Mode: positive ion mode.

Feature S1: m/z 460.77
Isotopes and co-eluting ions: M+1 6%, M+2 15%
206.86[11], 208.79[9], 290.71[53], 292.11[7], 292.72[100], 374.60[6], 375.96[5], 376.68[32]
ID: Reads as inorganic or metal-containing ion. A better scan would help confirm this. Eluted at 688 s. Energy setting: 35.

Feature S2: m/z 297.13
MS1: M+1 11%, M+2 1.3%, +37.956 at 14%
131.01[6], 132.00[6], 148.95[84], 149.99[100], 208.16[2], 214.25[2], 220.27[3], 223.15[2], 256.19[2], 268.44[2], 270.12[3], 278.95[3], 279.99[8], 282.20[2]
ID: Best ion formula, uncertain: C15H21O6+. This spectrum alone may not be enough to confirm it. Eluted at 705 s. Energy setting: 35.

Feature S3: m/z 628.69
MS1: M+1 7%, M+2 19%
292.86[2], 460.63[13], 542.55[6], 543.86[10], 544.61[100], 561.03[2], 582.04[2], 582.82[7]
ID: Reads as inorganic or metal-containing ion. A better scan would help confirm this. Eluted at 683 s. Energy setting: 35.

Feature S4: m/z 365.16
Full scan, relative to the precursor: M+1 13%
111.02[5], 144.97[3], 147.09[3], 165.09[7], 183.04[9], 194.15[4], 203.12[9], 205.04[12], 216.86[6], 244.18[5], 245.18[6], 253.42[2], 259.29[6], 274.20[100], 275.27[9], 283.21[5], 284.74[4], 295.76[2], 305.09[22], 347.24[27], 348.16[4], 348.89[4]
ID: Best ion formula, uncertain: C12H29O12+. Another ion of the same compound would help confirm this. Eluted at 736 s. Energy setting: 35.

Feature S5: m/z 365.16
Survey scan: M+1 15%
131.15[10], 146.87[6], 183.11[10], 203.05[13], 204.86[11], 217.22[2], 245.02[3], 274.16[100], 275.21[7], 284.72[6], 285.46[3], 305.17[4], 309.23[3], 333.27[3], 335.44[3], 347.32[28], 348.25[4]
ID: The ion is C12H29O12+. Another ion of the same compound would help confirm this. Eluted at 734 s. Energy setting: 35.

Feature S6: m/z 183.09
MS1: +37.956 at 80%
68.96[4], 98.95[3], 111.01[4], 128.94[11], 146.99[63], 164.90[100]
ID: The ion is C6H15O6+. A better scan would help confirm this. Eluted at 730 s. Energy setting: 35.

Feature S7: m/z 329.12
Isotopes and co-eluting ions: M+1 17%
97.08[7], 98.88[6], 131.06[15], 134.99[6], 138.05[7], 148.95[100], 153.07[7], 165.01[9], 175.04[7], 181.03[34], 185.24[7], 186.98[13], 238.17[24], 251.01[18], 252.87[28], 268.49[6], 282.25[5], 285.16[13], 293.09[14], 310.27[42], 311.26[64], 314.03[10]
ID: Best ion formula, uncertain: C13H22NaO8+. This spectrum alone may not be enough to confirm it. Eluted at 730 s. Energy setting: 35.

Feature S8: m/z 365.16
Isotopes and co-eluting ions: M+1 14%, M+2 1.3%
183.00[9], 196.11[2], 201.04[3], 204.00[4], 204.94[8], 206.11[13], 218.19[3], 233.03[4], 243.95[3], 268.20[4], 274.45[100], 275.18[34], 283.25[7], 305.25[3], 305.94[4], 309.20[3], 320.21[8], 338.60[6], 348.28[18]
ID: Best ion formula, uncertain: C12H29O12+. Another ion of the same compound would help confirm this. Eluted at 738 s. Energy setting: 35.

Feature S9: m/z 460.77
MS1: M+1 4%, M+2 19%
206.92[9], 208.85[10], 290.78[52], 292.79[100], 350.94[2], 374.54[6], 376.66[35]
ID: Reads as inorganic or metal-containing ion. A better scan would help confirm this. Eluted at 686 s. Energy setting: 35.

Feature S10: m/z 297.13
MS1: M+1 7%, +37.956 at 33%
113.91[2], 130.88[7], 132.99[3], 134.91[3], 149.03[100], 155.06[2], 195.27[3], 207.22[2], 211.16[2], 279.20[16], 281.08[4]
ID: Best ion formula, uncertain: C15H21O6+. This spectrum alone may not be enough to confirm it. Eluted at 702 s. Energy setting: 35.

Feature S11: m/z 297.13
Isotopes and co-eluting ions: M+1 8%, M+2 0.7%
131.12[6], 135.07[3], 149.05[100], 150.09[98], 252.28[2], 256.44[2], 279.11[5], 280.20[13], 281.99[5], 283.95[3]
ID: Best ion formula, uncertain: C15H21O6+. This spectrum alone may not be enough to confirm it. Eluted at 706 s. Energy setting: 35.

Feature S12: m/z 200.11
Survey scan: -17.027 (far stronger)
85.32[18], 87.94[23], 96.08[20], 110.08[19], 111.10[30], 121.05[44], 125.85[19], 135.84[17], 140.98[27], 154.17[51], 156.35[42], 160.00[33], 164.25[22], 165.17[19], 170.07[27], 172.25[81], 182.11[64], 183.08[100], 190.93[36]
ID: The ion is C6H18NO6+. Another ion of the same compound would help confirm this. Eluted at 741 s. Energy setting: 35.

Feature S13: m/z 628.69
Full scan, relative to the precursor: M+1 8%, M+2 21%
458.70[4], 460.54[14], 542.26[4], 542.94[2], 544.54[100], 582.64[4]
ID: Reads as inorganic or metal-containing ion. A better scan would help confirm this. Eluted at 684 s. Energy setting: 35.

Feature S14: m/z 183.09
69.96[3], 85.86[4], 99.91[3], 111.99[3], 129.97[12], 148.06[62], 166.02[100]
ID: The ion is C6H15O6+. A better scan would help confirm this. The spectrum may be mixed. Eluted at 741 s. Energy setting: 35.

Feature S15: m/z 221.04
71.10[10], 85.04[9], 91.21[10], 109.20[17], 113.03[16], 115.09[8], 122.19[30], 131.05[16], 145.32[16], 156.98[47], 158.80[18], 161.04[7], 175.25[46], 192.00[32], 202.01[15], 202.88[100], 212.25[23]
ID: The ion is C6H14KO6+. Another ion of the same compound would help confirm this. Eluted at 734 s. Energy setting: 35.

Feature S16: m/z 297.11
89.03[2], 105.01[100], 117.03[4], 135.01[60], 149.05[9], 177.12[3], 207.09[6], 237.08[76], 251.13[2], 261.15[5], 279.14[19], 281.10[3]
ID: Best ion formula, uncertain: C13H17N2O6+. This spectrum alone may not be enough to confirm it. The spectrum may be mixed. Eluted at 728 s. Energy setting: 35.

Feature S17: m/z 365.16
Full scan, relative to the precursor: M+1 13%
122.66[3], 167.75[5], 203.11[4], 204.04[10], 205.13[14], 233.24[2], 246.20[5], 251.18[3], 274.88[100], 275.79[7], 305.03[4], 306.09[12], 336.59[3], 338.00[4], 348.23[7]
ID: Best ion formula, uncertain: C12H29O12+. Another ion of the same compound would help confirm this. Eluted at 737 s. Energy setting: 35.

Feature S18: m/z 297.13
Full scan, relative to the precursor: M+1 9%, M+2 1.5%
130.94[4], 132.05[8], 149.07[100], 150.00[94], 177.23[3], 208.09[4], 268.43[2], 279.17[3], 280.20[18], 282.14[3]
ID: Best ion formula, uncertain: C15H21O6+. This spectrum alone may not be enough to confirm it. Eluted at 708 s. Energy setting: 35.

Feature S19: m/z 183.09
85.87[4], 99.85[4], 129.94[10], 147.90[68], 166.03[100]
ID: The ion is C6H15O6+. A better scan would help confirm this. The spectrum may be mixed. Eluted at 738 s. Energy setting: 35.

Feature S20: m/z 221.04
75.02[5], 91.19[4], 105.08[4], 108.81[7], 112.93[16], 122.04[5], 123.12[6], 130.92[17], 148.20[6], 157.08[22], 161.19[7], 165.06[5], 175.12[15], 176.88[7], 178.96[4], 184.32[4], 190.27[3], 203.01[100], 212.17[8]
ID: The ion is C6H14KO6+. Another ion of the same compound would help confirm this. The spectrum may be mixed. Eluted at 733 s. Energy setting: 35.

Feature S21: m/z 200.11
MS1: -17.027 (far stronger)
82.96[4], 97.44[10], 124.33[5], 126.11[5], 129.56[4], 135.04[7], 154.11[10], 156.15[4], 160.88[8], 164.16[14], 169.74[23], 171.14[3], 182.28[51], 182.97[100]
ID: The ion is C6H18NO6+. Another ion of the same compound would help confirm this. Eluted at 737 s. Energy setting: 35.

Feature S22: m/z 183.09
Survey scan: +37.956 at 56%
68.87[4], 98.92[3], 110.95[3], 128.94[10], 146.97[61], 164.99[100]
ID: The ion is C6H15O6+. A better scan would help confirm this. Eluted at 731 s. Energy setting: 35.

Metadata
Listed for the study as a whole: Petroselinum crispum, blank sample
Acquired on: LTQ-FT (Thermo Fisher Scientific)
Sample metadata: organism: Petroselinum crispum; cultivar: Paramount; tissue: shoot; treatment: greenhouse grown, 15N labeled
Dataset: LC-MS analysis of parsley
Accession: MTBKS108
